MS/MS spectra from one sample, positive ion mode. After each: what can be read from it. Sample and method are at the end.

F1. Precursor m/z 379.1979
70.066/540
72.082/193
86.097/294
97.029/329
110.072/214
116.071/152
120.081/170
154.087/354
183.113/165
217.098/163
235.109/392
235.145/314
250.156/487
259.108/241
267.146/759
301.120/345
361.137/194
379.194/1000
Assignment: Neutral losses: C5H7NO3 to 250.156. Low-mass fragments fit 154.087 C8H12NO2+, 120.081 C8H10N+, 116.071 C5H10NO2+, 110.072 C5H8N3+, 97.029 C5H5O2+, 86.097 C5H12N+, 72.082 C4H10N+, 70.066 C4H8N+. Possible markers: 120.081 (phenylalanine immonium), 110.072 (histidine immonium), 86.097 (leucine or isoleucine immonium). Elutes at 6.8 min.

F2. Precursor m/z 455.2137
70.066/1000 [C4H8N+]
72.082/59 [C4H10N+]
84.045/59 [C4H6NO+]
86.097/82 [C5H12N+]
116.071/62 [C5H10NO2+]
169.134/52 [C9H17N2O+]
183.093/281 [C12H11N2+]
183.113/61 [C9H15N2O2+]
183.150/61 [C10H19N2O+]
195.077/36
211.145/76 [C11H19N2O2+]
213.089/35
213.124/110 [C10H17N2O3+]
215.140/848 [C10H19N2O3+]
226.120/35
227.103/96 [C10H15N2O4+]
245.114/849 [C10H17N2O5+]
455.207/153
Assignment: Ion formula probably C20H31N4O8+. The call may need more than this one scan. (p = 0.64). Elutes at 6.8 min.

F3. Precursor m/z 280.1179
70.030/98 [C3H4NO+]
70.066/231 [C4H8N+]
86.097/159 [C5H12N+]
90.056/109 [C3H8NO2+]
96.045/357 [C5H6NO+]
98.061/91 [C5H8NO+]
110.061/120 [C6H8NO+]
114.056/76 [C5H8NO2+]
120.081/292 [C8H10N+]
166.087/264 [C9H12NO2+]
216.103/75 [C13H14NO2+ (loss of CH2O2 + H2O)]
220.097/157 [C12H14NO3+ (loss of C2H4O2)]
234.078/87 [C12H12NO4+ (loss of C2H6O)]
234.111/168
235.109/152
244.097/137 [C14H14NO3+ (loss of 2 H2O)]
262.108/641 [C14H16NO4+ (loss of H2O)]
280.119/1000 [C14H18NO5+ precursor]
Assignment: C14H18NO5+; most likely C14H17NO5 as [M+H]+. No structure assigned. (p = 0.71). Elutes at 6.8 min.

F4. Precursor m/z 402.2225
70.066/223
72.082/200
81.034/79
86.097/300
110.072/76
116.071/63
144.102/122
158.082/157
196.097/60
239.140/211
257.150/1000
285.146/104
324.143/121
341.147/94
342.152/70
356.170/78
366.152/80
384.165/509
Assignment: Low-mass fragments fit 158.082 C7H12NO3+, 144.102 C7H14NO2+, 116.071 C5H10NO2+, 110.072 C5H8N3+, 86.097 C5H12N+, 81.034 C5H5O+, 72.082 C4H10N+, 70.066 C4H8N+. Possible markers: 86.097 (leucine or isoleucine immonium), 70.066 (proline immonium). Elutes at 6.8 min.

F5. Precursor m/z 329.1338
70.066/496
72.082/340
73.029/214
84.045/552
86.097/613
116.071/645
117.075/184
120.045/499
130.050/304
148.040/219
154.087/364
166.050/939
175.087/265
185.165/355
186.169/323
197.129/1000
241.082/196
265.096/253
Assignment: Formula candidates: C14H21N2O7+ 0.56. Top candidate: [M+H]+ of C14H20N2O7. If C14H21N2O7+: fragments: 241.082 C10H13N2O5+, 197.129 C10H17N2O2+, 175.087 C10H11N2O+, 166.050 C8H8NO3+, 154.087 C8H12NO2+, 148.040 C8H6NO2+, 130.050 C5H8NO3+, 120.045 C7H6NO+, 116.071 C5H10NO2+, 86.097 C5H12N+, 84.045 C4H6NO+, 73.029 C3H5O2+, 72.082 C4H10N+, 70.066 C4H8N+. Elutes at 6.8 min.

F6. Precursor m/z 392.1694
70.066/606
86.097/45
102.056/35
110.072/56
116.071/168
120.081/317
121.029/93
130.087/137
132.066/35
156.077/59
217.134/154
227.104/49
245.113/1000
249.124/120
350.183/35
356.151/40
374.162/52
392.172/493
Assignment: Low-mass fragments fit 156.077 C6H10N3O2+, 130.087 C6H12NO2+, 120.081 C8H10N+, 116.071 C5H10NO2+, 110.072 C5H8N3+, 70.066 C4H8N+. Possible markers: 120.081 (phenylalanine immonium), 70.066 (proline immonium). Elutes at 6.8 min.

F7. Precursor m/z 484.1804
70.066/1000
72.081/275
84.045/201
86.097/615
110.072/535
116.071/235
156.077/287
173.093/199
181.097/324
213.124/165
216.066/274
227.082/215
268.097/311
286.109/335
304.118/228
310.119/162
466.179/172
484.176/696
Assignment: Neutral losses: C6H12O6 to 304.118. Low-mass fragments fit 173.093 C7H13N2O3+, 156.077 C6H10N3O2+, 116.071 C5H10NO2+, 110.072 C5H8N3+, 86.097 C5H12N+, 84.045 C4H6NO+, 72.081 C4H10N+, 70.066 C4H8N+. Possible markers: 110.072 (histidine immonium), 86.097 (leucine or isoleucine immonium), 84.045 (glutamate or glutamine fragment). Elutes at 6.8 min.

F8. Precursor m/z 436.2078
70.066/1000 [C4H8N+]
72.082/153 [C4H10N+]
84.082/94 [C5H10N+]
86.097/224 [C5H12N+]
110.072/192 [C5H8N3+]
116.071/174 [C5H10NO2+]
126.055/187 [C6H8NO2+]
128.071/360 [C6H10NO2+]
130.087/255 [C6H12NO2+]
166.123/595 [C10H16NO+]
194.082/160 [C10H12NO3+]
194.118/246 [C11H16NO2+]
226.121/115 [C12H18O4+•]
274.106/319 [C12H18O7+•]
279.135/302 [C14H19N2O4+]
293.187/381 [C16H25N2O3+]
307.167/156 [C16H23N2O4+]
418.149/116
Assignment: C21H30N3O7+; most likely C21H29N3O7 as [M+H]+. No structure assigned. (p = 0.72). Elutes at 6.8 min.

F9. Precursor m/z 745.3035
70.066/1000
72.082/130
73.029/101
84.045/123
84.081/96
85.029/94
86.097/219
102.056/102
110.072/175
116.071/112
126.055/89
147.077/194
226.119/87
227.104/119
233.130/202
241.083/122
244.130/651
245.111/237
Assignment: Low-mass fragments fit 147.077 C5H11N2O3+, 126.055 C6H8NO2+, 116.071 C5H10NO2+, 110.072 C5H8N3+, 102.056 C4H8NO2+, 86.097 C5H12N+, 85.029 C4H5O2+, 84.081 C5H10N+, 84.045 C4H6NO+, 73.029 C3H5O2+, 72.082 C4H10N+, 70.066 C4H8N+. Possible markers: 110.072 (histidine immonium), 86.097 (leucine or isoleucine immonium), 70.066 (proline immonium). Elutes at 6.8 min.

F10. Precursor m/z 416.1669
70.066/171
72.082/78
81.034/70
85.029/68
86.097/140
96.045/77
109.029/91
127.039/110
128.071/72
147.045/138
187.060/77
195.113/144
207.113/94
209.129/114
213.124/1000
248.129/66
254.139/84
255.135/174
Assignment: Formula candidates: C18H30N3O4S2+ 0.18; C17H26N3O9+ 0.12. Low-mass fragments fit 128.071 C6H10NO2+, 127.039 C6H7O3+, 109.029 C6H5O2+, 96.045 C5H6NO+, 86.097 C5H12N+, 85.029 C4H5O2+, 81.034 C5H5O+, 72.082 C4H10N+, 70.066 C4H8N+. Possible markers: 70.066 (proline immonium). Elutes at 6.8 min.

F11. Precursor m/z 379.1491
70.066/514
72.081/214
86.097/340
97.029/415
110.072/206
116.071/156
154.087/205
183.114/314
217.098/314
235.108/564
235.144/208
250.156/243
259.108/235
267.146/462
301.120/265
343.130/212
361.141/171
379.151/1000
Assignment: Reads as metal adduct ion. (p = 0.50). Elutes at 6.8 min.

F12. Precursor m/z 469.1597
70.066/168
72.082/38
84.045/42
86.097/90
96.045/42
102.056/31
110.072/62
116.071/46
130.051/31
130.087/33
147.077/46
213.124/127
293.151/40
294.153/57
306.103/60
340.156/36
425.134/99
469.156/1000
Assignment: Low-mass fragments fit 147.077 C5H11N2O3+, 130.087 C6H12NO2+, 130.051 C5H8NO3+, 116.071 C5H10NO2+, 110.072 C5H8N3+, 102.056 C4H8NO2+, 96.045 C5H6NO+, 86.097 C5H12N+, 84.045 C4H6NO+, 72.082 C4H10N+, 70.066 C4H8N+. Possible markers: 110.072 (histidine immonium), 86.097 (leucine or isoleucine immonium), 84.045 (glutamate or glutamine fragment). Elutes at 6.8 min.

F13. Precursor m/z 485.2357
70.066/664 [C4H8N+]
72.082/160 [C4H10N+]
75.056/258 [C2H7N2O+]
81.034/110 [C5H5O+]
84.045/134 [C4H6NO+]
86.097/352 [C5H12N+]
110.072/246 [C5H8N3+]
116.071/155 [C5H10NO2+]
152.035/183 [C7H6NO3+]
186.088/297 [C7H12N3O3+]
187.072/277 [C7H11N2O4+]
197.129/184 [C10H17N2O2+]
225.124/205 [C11H17N2O3+]
244.094/269 [C9H14N3O5+]
287.140/268 [C16H19N2O3+]
299.172/126
305.151/1000 [C16H21N2O4+]
353.174/108
Assignment: Ion formula probably C20H33N6O8+. The call may need more than this one scan. (p = 0.59). Elutes at 6.8 min.

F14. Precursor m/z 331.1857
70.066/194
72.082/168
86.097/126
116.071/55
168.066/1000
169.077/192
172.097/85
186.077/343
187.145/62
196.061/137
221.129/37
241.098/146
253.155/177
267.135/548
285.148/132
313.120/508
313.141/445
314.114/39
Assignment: Low-mass fragments fit 172.097 C8H14NO3+, 168.066 C8H10NO3+, 116.071 C5H10NO2+, 86.097 C5H12N+, 72.082 C4H10N+, 70.066 C4H8N+. Possible markers: 70.066 (proline immonium). Elutes at 6.8 min.

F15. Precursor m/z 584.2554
70.066/653 [C4H8N+]
72.082/131 [C4H10N+]
84.045/43 [C4H6NO+]
84.081/27
86.097/119 [C5H12N+]
101.072/32
102.056/35
110.072/59 [C5H8N3+]
116.071/44 [C5H10NO2+]
156.077/32
169.098/28
197.129/35
199.108/160 [C9H15N2O3+]
211.145/30
213.124/30
227.103/877 [C10H15N2O4+]
245.114/1000 [C10H17N2O5+]
340.187/74 [C16H26N3O5+]
Assignment: C25H38N5O11+; most likely C25H37N5O11 as [M+H]+. No structure assigned. (p = 0.86). Elutes at 6.8 min.

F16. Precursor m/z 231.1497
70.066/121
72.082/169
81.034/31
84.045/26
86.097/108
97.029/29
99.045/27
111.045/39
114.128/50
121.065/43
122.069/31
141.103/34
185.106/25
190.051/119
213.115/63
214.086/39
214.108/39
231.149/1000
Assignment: Low-mass fragments fit 121.065 C8H9O+, 86.097 C5H12N+, 84.045 C4H6NO+, 81.034 C5H5O+, 72.082 C4H10N+, 70.066 C4H8N+. Possible markers: 86.097 (leucine or isoleucine immonium), 84.045 (glutamate or glutamine fragment), 70.066 (proline immonium). Elutes at 6.8 min.

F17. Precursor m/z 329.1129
70.066/541 [C4H8N+]
72.082/393 [C4H10N+]
84.045/621 [C4H6NO+]
86.097/692
116.071/835 [C5H10NO2+]
117.075/207
120.045/385 [C7H6NO+]
130.050/320 [C5H8NO3+]
148.040/213 [C8H6NO2+]
154.087/376 [C8H12NO2+]
166.051/749 [C8H8NO3+]
175.087/234 [C10H11N2O+]
185.165/366
186.169/438
197.129/566
241.082/243 [C10H13N2O5+ (loss of C7H4)]
312.123/377
329.114/1000 [C17H17N2O5+ precursor]
Assignment: Ion formula probably C17H17N2O5+. Another ion of the same compound would help confirm this. (p = 0.58). Elutes at 6.8 min.

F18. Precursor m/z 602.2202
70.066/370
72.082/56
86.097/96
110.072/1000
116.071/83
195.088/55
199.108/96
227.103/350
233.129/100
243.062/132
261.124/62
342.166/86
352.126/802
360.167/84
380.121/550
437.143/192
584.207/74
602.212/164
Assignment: Low-mass fragments fit 116.071 C5H10NO2+, 110.072 C5H8N3+, 86.097 C5H12N+, 72.082 C4H10N+, 70.066 C4H8N+. Possible markers: 110.072 (histidine immonium), 70.066 (proline immonium). Elutes at 6.9 min.

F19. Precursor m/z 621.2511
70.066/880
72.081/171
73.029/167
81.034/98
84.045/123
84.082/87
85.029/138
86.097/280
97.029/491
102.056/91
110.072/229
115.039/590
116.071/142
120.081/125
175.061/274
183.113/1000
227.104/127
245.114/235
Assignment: Low-mass fragments fit 120.081 C8H10N+, 116.071 C5H10NO2+, 115.039 C5H7O3+, 110.072 C5H8N3+, 102.056 C4H8NO2+, 97.029 C5H5O2+, 86.097 C5H12N+, 85.029 C4H5O2+, 84.082 C5H10N+, 84.045 C4H6NO+, 81.034 C5H5O+, 73.029 C3H5O2+, 72.081 C4H10N+, 70.066 C4H8N+. Possible markers: 110.072 (histidine immonium), 86.097 (leucine or isoleucine immonium), 70.066 (proline immonium). Elutes at 6.9 min.

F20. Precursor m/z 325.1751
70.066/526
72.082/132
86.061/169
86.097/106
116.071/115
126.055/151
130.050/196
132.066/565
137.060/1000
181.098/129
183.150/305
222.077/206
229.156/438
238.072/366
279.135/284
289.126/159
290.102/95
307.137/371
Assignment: Formula candidates: C16H25N2O5+ 0.27. Neutral losses: C2H6O to 279.135. Low-mass fragments fit 132.066 C5H10NO3+, 130.050 C5H8NO3+, 126.055 C6H8NO2+, 116.071 C5H10NO2+, 86.097 C5H12N+, 86.061 C4H8NO+, 72.082 C4H10N+, 70.066 C4H8N+. Possible markers: 70.066 (proline immonium). Elutes at 6.9 min.

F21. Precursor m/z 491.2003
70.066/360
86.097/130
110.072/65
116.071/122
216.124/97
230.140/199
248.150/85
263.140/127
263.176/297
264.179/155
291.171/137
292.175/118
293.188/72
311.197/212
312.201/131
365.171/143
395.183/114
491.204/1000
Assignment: Low-mass fragments fit 116.071 C5H10NO2+, 110.072 C5H8N3+, 86.097 C5H12N+, 70.066 C4H8N+. Possible markers: 110.072 (histidine immonium), 86.097 (leucine or isoleucine immonium), 70.066 (proline immonium). Elutes at 6.9 min.

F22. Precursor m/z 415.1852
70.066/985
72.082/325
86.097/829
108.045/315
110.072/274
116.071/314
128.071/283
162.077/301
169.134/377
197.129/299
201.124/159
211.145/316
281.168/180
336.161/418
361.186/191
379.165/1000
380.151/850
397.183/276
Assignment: Neutral losses: 2 H2O to 379.165. Low-mass fragments fit 169.134 C9H17N2O+, 162.077 C6H12NO4+, 128.071 C6H10NO2+, 116.071 C5H10NO2+, 110.072 C5H8N3+, 108.045 C6H6NO+, 86.097 C5H12N+, 72.082 C4H10N+, 70.066 C4H8N+. Possible markers: 110.072 (histidine immonium), 86.097 (leucine or isoleucine immonium), 70.066 (proline immonium). Elutes at 6.9 min.

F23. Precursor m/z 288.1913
72.082/306 [C4H10N+]
81.034/279 [C5H5O+]
86.097/1000 [C5H12N+]
103.055/90 [C8H7+]
123.045/165 [C7H7O2+]
130.087/275 [C6H12NO2+]
131.050/215 [C9H7O+]
131.090/216
140.035/274 [C6H6NO3+]
171.113/82 [C8H15N2O2+]
175.108/121 [C7H15N2O3+]
198.092/173
211.087/219
226.087/167
242.082/92
242.123/240
270.116/85
271.109/188
Assignment: C13H26N3O4+; most likely C13H25N3O4 as [M+H]+. No structure assigned. A better scan would help confirm this. (p = 0.83). Elutes at 6.9 min.
Ranked candidates for C13H25N3O4 [M+H]+: Ile-Gly-Val, CCC(C)C(N)C(=O)NCC(=O)NC(C(=O)O)C(C)C (45%) | Leu-Gly-Val, CC(C)CC(N)C(=O)NCC(=O)NC(C(=O)O)C(C)C (5%) | other (50%)

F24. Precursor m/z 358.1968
70.066/1000 [C4H8N+]
72.082/113 [C4H10N+]
86.097/445 [C5H12N+]
96.045/200 [C5H6NO+]
102.056/92 [C4H8NO2+]
116.071/341 [C5H10NO2+]
134.045/108 [C4H8NO4+]
140.071/167 [C7H10NO2+]
197.129/284 [C10H17N2O2+]
199.108/250 [C9H15N2O3+]
215.140/229 [C10H19N2O3+]
227.104/171 [C10H15N2O4+]
243.135/131 [C11H19N2O4+]
261.145/124 [C11H21N2O5+ (loss of C5H7NO)]
283.167/96 [C14H23N2O4+ (loss of C2H5NO2)]
312.193/230 [C15H26N3O4+ (loss of CH2O2)]
340.139/110
358.193/189
Assignment: [M+H]+ of C16H27N3O6; a weak lead is Ile-Glu-Pro, CCC(C)C(N)C(=O)NC(CCC(=O)O)C(=O)N1CCCC1C(=O)O or something close to it. (p = 0.50). Elutes at 6.9 min.
Ranked candidates for C16H27N3O6 [M+H]+: Glu-Leu-Pro, CC(C)CC(NC(=O)C(N)CCC(=O)O)C(=O)N1CCCC1C(=O)O (9%) | Ile-Glu-Pro, CCC(C)C(N)C(=O)NC(CCC(=O)O)C(=O)N1CCCC1C(=O)O (5%) | Leu-Glu-Pro, CC(C)CC(N)C(=O)NC(CCC(=O)O)C(=O)N1CCCC1C(=O)O (4%) | Glu-Ile-Pro, CCC(C)C(NC(=O)C(N)CCC(=O)O)C(=O)N1CCCC1C(=O)O (3%) | other (79%)

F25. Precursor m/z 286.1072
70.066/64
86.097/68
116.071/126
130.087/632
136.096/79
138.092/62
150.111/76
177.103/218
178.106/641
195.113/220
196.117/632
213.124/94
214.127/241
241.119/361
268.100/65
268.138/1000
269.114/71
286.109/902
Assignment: Ion formula probably C16H16NO4+. Another ion of the same compound would help confirm this. Some main peaks are unassigned, so the spectrum may be mixed. Elutes at 6.9 min.

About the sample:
Source given for the study: cereal vinegar sediment (food)
MS platform: Q Exactive HF-X
This injection: method: positive mode, HSS T3, Q Exactive HF-X; material: cereal vinegar sediment; extract: 80% methanol
Title: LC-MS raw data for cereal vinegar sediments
Tags: cereal vinegar sediment, LC-MS
